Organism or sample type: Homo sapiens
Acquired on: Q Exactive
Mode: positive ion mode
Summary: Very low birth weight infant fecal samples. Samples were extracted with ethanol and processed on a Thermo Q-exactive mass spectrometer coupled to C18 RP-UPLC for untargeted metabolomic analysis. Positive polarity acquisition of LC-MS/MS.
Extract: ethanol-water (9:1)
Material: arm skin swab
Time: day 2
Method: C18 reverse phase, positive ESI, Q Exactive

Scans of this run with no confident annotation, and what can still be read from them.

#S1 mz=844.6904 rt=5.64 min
(57.0704,2898) [C4H9+]
(60.0448,9999) [C2H6NO+]
(69.0703,1444) [C5H9+]
(71.0858,3383) [C5H11+]
(81.0702,1824) [C6H9+]
(85.1012,1701) [C6H13+]
(89.0599,3264)
(95.0853,2448) [C7H11+]
(97.1013,1382) [C7H13+]
(119.0855,1226) [C9H11+]
(121.1012,1261) [C9H13+]
(133.0857,1798)
(262.2525,7621) [C18H32N+]
(280.2634,5620) [C18H34NO+]
(298.2747,1512) [C18H36NO2+]
(664.6256,4221) [C42H82NO4+ (C6H12O6 lost)]
(665.6325,1732)
(682.6376,1236) [C42H84NO5+ (C6H10O5 lost)]
Interpretation: Tentatively the lipid HexCer 42:1;O4 (C48H93NO10, [M+H]+).

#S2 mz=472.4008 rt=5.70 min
(57.0704,505) [C4H9+]
(71.0858,237)
(81.0702,205)
(83.0494,236)
(93.0700,846) [C7H9+]
(95.0492,9999) [C6H7O+]
(95.0855,268)
(96.0522,438)
(97.0650,200)
(107.0854,204)
(111.0805,5351) [C7H11O+]
(112.0841,396)
(113.0595,965) [C6H9O2+]
(135.0803,1244) [C9H11O+]
(153.0910,6288) [C9H13O2+]
(154.0946,239)
(361.1927,587)
Interpretation: C27H54NO5+; most likely C27H50O5 as [M+NH4]+. No structure assigned. This scan alone may not settle the call.

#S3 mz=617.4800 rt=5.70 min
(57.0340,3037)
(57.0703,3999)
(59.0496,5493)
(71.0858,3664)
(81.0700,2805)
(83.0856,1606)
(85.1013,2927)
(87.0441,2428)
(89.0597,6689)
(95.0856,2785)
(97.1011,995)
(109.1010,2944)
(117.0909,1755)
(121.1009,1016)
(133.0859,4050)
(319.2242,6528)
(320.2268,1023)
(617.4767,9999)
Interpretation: Small ions: 121.1009 C9H13+, 109.1010 C8H13+, 97.1011 C7H13+, 95.0856 C7H11+, 89.0597 C4H9O2+, 87.0441 C4H7O2+, 85.1013 C6H13+, 83.0856 C6H11+, 81.0700 C6H9+, 71.0858 C5H11+, 59.0496 C3H7O+, 57.0703 C4H9+, 57.0340 C3H5O+. Possible markers: 89.0597 (polyethylene glycol unit).

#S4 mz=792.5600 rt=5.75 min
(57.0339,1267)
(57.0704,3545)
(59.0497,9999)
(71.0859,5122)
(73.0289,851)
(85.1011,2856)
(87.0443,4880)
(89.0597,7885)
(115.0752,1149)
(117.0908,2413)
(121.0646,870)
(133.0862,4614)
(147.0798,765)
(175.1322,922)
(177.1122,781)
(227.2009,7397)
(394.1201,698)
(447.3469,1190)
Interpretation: Small ions: 133.0862 C6H13O3+, 89.0597 C4H9O2+, 87.0443 C4H7O2+, 85.1011 C6H13+, 73.0289 C3H5O2+, 71.0859 C5H11+, 59.0497 C3H7O+, 57.0704 C4H9+, 57.0339 C3H5O+. Possible markers: 133.0862 (polyethylene glycol unit), 89.0597 (polyethylene glycol unit).

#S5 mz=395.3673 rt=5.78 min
(57.0704,3210) [C4H9+]
(69.0702,2805) [C5H9+]
(71.0859,3552) [C5H11+]
(81.0701,8266) [C6H9+]
(83.0857,2049) [C6H11+]
(85.1014,2342) [C6H13+]
(93.0700,1805) [C7H9+]
(95.0856,4304) [C7H11+]
(97.1013,2408) [C7H13+]
(105.0699,2203) [C8H9+]
(107.0855,2323) [C8H11+]
(109.1012,2695) [C8H13+]
(133.1012,5131) [C10H13+]
(145.1013,8031) [C11H13+]
(147.1168,4340) [C11H15+]
(159.1170,7031) [C12H15+]
(173.1325,2187) [C13H17+]
(395.3679,9999) [precursor]
Interpretation: C29H47+; most likely C29H50O2 as [M+H-2H2O]+. No structure assigned. Class: Steroids and steroid derivatives.

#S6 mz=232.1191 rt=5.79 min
(82.0652,211)
(83.0605,4140) [C4H7N2+ (C7H7N3O lost)]
(87.0191,222)
(107.0603,1654) [C6H7N2+ (C5H7N3O lost)]
(120.9493,253)
(123.9724,1017)
(124.0869,264)
(130.0247,2214)
(147.0514,236)
(148.0868,2226) [C8H10N3+ (C3H4N2O lost)]
(149.0711,521) [C8H9N2O+ (C3H5N3 lost)]
(149.9515,277)
(150.0663,9999) [C7H8N3O+ (C4H6N2 lost)]
(151.0699,539)
(167.9620,1387)
(173.0304,1511)
(190.0977,731) [C10H12N3O+ (CH2N2 lost)]
(232.1201,3842) [precursor]
Interpretation: C11H14N5O+; most likely C11H13N5O as [M+H]+. No structure assigned.

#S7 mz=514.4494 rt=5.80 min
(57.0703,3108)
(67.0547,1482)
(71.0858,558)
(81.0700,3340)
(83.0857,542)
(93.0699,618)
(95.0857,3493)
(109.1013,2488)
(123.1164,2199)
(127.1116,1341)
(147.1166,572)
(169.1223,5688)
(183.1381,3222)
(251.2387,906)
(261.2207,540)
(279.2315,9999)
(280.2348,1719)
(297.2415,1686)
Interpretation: Small ions: 147.1166 C11H15+, 123.1164 C9H15+, 109.1013 C8H13+, 95.0857 C7H11+, 93.0699 C7H9+, 83.0857 C6H11+, 81.0700 C6H9+, 71.0858 C5H11+, 67.0547 C5H7+, 57.0703 C4H9+. Ranked ion formulas (unconfirmed): C30H60NO5+ (score 0.40, explains 92%).

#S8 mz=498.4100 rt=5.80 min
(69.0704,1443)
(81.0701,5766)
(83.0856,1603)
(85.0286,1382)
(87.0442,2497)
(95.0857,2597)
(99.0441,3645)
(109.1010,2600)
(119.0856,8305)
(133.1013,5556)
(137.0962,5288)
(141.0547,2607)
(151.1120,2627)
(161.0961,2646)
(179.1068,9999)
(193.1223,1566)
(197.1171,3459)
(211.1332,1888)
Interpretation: Small ions: 151.1120 C10H15O+, 133.1013 C10H13+, 119.0856 C9H11+, 109.1010 C8H13+, 95.0857 C7H11+, 87.0442 C4H7O2+, 85.0286 C4H5O2+, 83.0856 C6H11+, 81.0701 C6H9+, 69.0704 C5H9+.

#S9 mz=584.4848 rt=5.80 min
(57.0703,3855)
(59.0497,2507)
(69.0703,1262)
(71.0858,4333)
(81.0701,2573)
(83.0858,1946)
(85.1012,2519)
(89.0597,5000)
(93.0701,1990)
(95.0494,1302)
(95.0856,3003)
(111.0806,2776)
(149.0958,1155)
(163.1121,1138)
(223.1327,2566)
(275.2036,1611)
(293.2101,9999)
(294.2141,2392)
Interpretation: Small ions: 163.1121 C11H15O+, 95.0856 C7H11+, 95.0494 C6H7O+, 93.0701 C7H9+, 89.0597 C4H9O2+, 85.1012 C6H13+, 83.0858 C6H11+, 81.0701 C6H9+, 71.0858 C5H11+, 69.0703 C5H9+, 59.0497 C3H7O+, 57.0703 C4H9+. Possible markers: 89.0597 (polyethylene glycol unit). Ranked ion formulas (unconfirmed): C34H66NO6+ (score 0.20, explains 91%).

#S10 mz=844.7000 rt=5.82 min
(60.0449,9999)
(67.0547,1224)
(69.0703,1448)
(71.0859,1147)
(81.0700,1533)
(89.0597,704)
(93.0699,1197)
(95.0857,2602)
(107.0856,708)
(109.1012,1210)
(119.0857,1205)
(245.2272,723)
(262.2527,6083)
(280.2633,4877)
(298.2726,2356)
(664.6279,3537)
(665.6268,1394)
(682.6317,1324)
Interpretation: Small ions: 119.0857 C9H11+, 109.1012 C8H13+, 107.0856 C8H11+, 95.0857 C7H11+, 93.0699 C7H9+, 89.0597 C4H9O2+, 81.0700 C6H9+, 71.0859 C5H11+, 69.0703 C5H9+, 67.0547 C5H7+, 60.0449 C2H6NO+.

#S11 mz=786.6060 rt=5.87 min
(59.0496,1389) [C3H7O+]
(60.0449,1052) [C2H6NO+]
(67.0547,1391) [C5H7+]
(81.0701,4516) [C6H9+]
(89.0599,1091)
(91.0542,1219) [C7H7+]
(95.0855,4589) [C7H11+]
(107.0855,1111) [C8H11+]
(109.1012,2768) [C8H13+]
(117.0699,1114) [C9H9+]
(119.0857,1269) [C9H11+]
(135.1165,1186) [C10H15+]
(159.1169,1380) [C12H15+]
(243.2107,5717) [C18H27+]
(260.2370,9999) [C18H30N+]
(278.2490,1077) [C18H32NO+]
(328.3223,1230) [C20H42NO2+]
(588.5328,2602) [C38H70NO3+ (C6H14O7 lost)]
Interpretation: Tentatively the lipid HexCer 38:2;O4 (C44H83NO10, [M+H]+).

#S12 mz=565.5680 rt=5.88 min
(57.0704,1660) [C4H9+]
(59.0496,456) [C3H7O+]
(71.0859,1341) [C5H11+]
(85.1013,973) [C6H13+]
(87.0442,307)
(109.1013,374)
(171.1376,1716) [C10H19O2+]
(185.1536,291)
(281.2943,2810) [C18H37N2+]
(282.2784,9999) [C18H36NO+]
(283.2817,1608)
(299.3044,2463) [C18H39N2O+]
(300.3084,422)
(309.3265,3051) [C20H41N2+]
(310.3094,9447) [C20H40NO+]
(311.3120,2052)
(327.3366,1526) [C20H43N2O+]
(565.5659,1147) [precursor]
Interpretation: Likely N-[2-(hexadecanoylamino)ethyl]octadecanamide, CCCCCCCCCCCCCCCCCC(=O)NCCNC(=O)CCCCCCCCCCCCCCC or a close isomer (C36H72N2O2, [M+H]+).
Possible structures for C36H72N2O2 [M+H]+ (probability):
N-[2-(hexadecanoylamino)ethyl]octadecanamide, CCCCCCCCCCCCCCCCCC(=O)NCCNC(=O)CCCCCCCCCCCCCCC: 72%
other: 28%

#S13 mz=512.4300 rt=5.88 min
(55.0547,1765) [C4H7+]
(81.0701,868) [C6H9+]
(85.0650,3491) [C5H9O+]
(99.0441,9999) [C5H7O2+]
(101.0598,4502) [C5H9O2+]
(105.0700,1214) [C8H9+]
(113.0598,3713) [C6H9O2+]
(119.0856,844) [C9H11+]
(129.0546,1838) [C6H9O3+]
(133.1012,4204) [C10H13+]
(147.1169,1935) [C11H15+]
(151.1117,1316) [C10H15O+]
(157.1013,1571) [C12H13+]
(165.1276,1047) [C11H17O+]
(175.1118,5663) [C12H15O+]
(193.1223,7763) [C12H17O2+]
(211.1329,8490) [C12H19O3+]
(212.1363,1113)
Interpretation: C30H58NO5+; most likely C30H54O5 as [M+NH4]+. No structure assigned.

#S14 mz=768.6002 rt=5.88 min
(59.0497,4231) [C3H7O+]
(67.0546,2514) [C5H7+]
(71.0860,1466) [C5H11+]
(81.0701,3071) [C6H9+]
(82.0653,1535) [C5H8N+]
(87.0442,2187) [C4H7O2+]
(89.0597,2995)
(93.0701,1345) [C7H9+]
(95.0855,3047) [C7H11+]
(117.0698,943) [C9H9+]
(117.0908,1582) [C6H13O2+]
(123.1171,949) [C9H15+]
(133.1014,899) [C10H13+]
(159.1175,1490) [C12H15+]
(243.2112,4196) [C18H27+]
(260.2372,9999) [C18H30N+]
(328.3213,1539) [C20H42NO2+]
(447.3481,956) [C28H47O4+]
Interpretation: Tentatively the lipid HexCer 38:3;O3 (C44H81NO9, [M+H]+).

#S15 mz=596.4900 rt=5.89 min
(57.0705,1339) [C4H9+]
(71.0858,1383) [C5H11+]
(81.0701,1645) [C6H9+]
(83.0856,922) [C6H11+]
(89.0598,2744)
(93.0700,3034) [C7H9+]
(95.0856,2551) [C7H11+]
(107.0855,959) [C8H11+]
(109.1014,2101) [C8H13+]
(111.0805,559) [C7H11O+]
(119.0855,1110) [C9H11+]
(133.0860,552)
(133.1008,556) [C10H13+]
(135.1169,560) [C10H15+]
(137.0961,9999) [C9H13O+]
(155.1069,4770) [C9H15O2+]
(183.1018,1068) [C10H15O3+]
(282.2800,848) [C18H36NO+]
Interpretation: C35H66NO6+; most likely C35H62O6 as [M+NH4]+. No structure assigned. This scan alone may not settle the call.

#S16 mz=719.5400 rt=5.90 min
(57.0340,2202) [C3H5O+]
(57.0703,641) [C4H9+]
(59.0496,9999) [C3H7O+]
(71.0857,398)
(81.0701,1072) [C6H9+]
(87.0441,1918) [C4H7O2+]
(89.0598,1099)
(95.0853,507) [C7H11+]
(99.0805,1108) [C6H11O+]
(101.0965,338)
(115.0752,1026) [C6H11O2+]
(117.0909,1907) [C6H13O2+]
(126.0659,309)
(133.0862,519)
(175.1325,1059) [C9H19O3+]
(175.1470,298)
(233.1746,444) [C12H25O4+]
(447.3473,442)
Interpretation: Tentative composition C38H75N2O10+. This ion alone may not settle the call.

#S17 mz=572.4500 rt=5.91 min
(57.0704,6357) [C4H9+]
(71.0494,1390) [C4H7O+]
(71.0859,4318) [C5H11+]
(81.0702,5273) [C6H9+]
(85.1014,3159) [C6H13+]
(89.0598,3125)
(95.0856,5566) [C7H11+]
(97.1015,2966) [C7H13+]
(99.0439,9999) [C5H7O2+]
(109.1012,3535) [C8H13+]
(119.0859,3508) [C9H11+]
(123.0805,3425) [C8H11O+]
(165.0913,5576) [C10H13O2+]
(179.1065,1645) [C11H15O2+]
(183.1016,3713) [C10H15O3+]
(207.1014,7065) [C12H15O3+]
(225.1122,3318) [C12H17O4+]
(537.4135,1451) [C32H57O6+ (H2O + NH3 lost)]
Interpretation: Tentative composition C32H62NO7+.

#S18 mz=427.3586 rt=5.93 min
(57.0706,1892) [C4H9+]
(69.0703,1160) [C5H9+]
(71.0859,723) [C5H11+]
(81.0702,3147) [C6H9+]
(83.0859,1806) [C6H11+]
(95.0855,4174) [C7H11+]
(107.0855,743) [C8H11+]
(109.1011,2619) [C8H13+]
(111.1172,778) [C8H15+]
(123.1165,796) [C9H15+]
(135.1169,995) [C10H15+]
(173.0962,9325) [C12H13O+]
(174.0999,1023)
(269.1899,2898) [C19H25O+ (C10H22O lost)]
(391.3381,805) [C29H43+ (2 H2O lost)]
(409.3470,9999) [C29H45O+ (H2O lost)]
(410.3494,3598)
(427.3567,940) [precursor]
Interpretation: C29H47O2+; most likely C29H46O2 as [M+H]+. No structure assigned.

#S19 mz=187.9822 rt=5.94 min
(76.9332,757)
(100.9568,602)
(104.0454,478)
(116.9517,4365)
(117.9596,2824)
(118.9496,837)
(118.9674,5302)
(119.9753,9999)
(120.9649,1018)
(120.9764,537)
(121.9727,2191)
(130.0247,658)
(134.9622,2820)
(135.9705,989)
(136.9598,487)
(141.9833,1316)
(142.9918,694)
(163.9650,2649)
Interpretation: Reads as inorganic or metal-containing ion.

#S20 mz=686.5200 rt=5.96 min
(57.0340,7074) [C3H5O+]
(57.0705,1173) [C4H9+]
(59.0496,9999) [C3H7O+]
(71.0859,3423) [C5H11+]
(73.0288,3042) [C3H5O2+]
(81.0702,1374) [C6H9+]
(85.1012,810) [C6H13+]
(87.0441,2685) [C4H7O2+]
(89.0597,4201)
(95.0853,801) [C7H11+]
(97.0646,1014) [C6H9O+]
(99.0805,1465) [C6H11O+]
(115.0750,1031) [C6H11O2+]
(117.0914,1423) [C6H13O2+]
(133.0860,1498)
(157.1227,1251) [C9H17O2+]
(175.1322,817) [C9H19O3+]
(447.3438,1019)
Interpretation: Tentative composition C38H72NO9+.

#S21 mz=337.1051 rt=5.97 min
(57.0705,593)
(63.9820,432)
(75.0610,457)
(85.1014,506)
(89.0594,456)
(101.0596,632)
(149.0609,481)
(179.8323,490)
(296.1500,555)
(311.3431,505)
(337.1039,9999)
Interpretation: Tentative composition C18H18NaO5+. This scan alone may not settle the call.

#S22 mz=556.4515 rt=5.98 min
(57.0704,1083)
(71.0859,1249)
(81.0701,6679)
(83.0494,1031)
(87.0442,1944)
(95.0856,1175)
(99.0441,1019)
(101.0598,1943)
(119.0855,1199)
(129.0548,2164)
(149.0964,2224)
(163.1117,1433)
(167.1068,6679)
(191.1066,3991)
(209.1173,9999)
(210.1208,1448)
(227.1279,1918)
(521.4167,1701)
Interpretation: Precursor loses H2O + NH3 to 521.4167. Small ions: 149.0964 C10H13O+, 119.0855 C9H11+, 95.0856 C7H11+, 87.0442 C4H7O2+, 83.0494 C5H7O+, 81.0701 C6H9+, 71.0859 C5H11+, 57.0704 C4H9+.

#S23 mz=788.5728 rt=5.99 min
(57.0340,2457) [C3H5O+]
(59.0496,9999) [C3H7O+]
(71.0857,398)
(85.1012,512) [C6H13+]
(87.0442,2964) [C4H7O2+]
(89.0598,1700) [C4H9O2+]
(97.0652,457) [C6H9O+]
(99.0808,556) [C6H11O+]
(101.0599,541) [C5H9O2+]
(101.0963,516) [C6H13O+]
(115.0755,2190) [C6H11O2+]
(116.0793,461)
(117.0907,2815) [C6H13O2+]
(133.0857,638) [C6H13O3+]
(157.1225,649) [C9H17O2+]
(175.1332,1833) [C9H19O3+]
(233.1735,659) [C12H25O4+]
(400.9118,389)
Interpretation: Tentative composition C39H82NO14+.

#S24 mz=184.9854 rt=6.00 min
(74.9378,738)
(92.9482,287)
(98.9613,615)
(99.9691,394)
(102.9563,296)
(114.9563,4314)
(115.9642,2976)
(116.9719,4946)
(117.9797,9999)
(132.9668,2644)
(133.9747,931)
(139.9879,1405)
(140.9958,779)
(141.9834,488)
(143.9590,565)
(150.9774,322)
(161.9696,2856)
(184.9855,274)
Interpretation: Reads as inorganic or metal-containing ion.

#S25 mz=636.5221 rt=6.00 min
(57.0704,1730) [C4H9+]
(59.0496,2024) [C3H7O+]
(69.0701,1003) [C5H9+]
(71.0860,1814) [C5H11+]
(81.0702,1835) [C6H9+]
(85.1015,1504) [C6H13+]
(87.0442,1165) [C4H7O2+]
(89.0598,1852)
(95.0855,1216) [C7H11+]
(97.1011,1181) [C7H13+]
(109.1013,1296) [C8H13+]
(159.1168,2964) [C12H15+]
(173.1327,1028) [C13H17+]
(189.1121,2693) [C9H17O4+]
(395.3671,9999)
(396.3704,2988)
(413.3778,5454) [C29H49O+]
(414.3793,1638)
Interpretation: Tentative composition C38H70NO6+.
